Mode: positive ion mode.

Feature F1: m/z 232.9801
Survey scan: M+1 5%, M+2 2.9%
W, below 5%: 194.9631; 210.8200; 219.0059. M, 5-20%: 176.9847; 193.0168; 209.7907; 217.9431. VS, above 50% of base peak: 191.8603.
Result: Reads as inorganic or metal-containing ion. Eluted at 12.3 min. CE 35.

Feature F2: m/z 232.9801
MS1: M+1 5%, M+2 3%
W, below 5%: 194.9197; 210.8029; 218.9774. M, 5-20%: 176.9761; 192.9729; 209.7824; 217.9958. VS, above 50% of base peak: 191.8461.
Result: Reads as inorganic or metal-containing ion. Eluted at 12.2 min. CE 35.

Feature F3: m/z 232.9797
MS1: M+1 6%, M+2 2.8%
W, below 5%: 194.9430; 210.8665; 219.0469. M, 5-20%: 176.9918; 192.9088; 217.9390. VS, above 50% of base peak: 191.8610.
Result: Reads as inorganic or metal-containing ion. This scan alone may not settle the call. Eluted at 12.3 min. CE 35.

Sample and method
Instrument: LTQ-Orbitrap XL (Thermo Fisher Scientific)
Run details: blank or medium control
Dataset: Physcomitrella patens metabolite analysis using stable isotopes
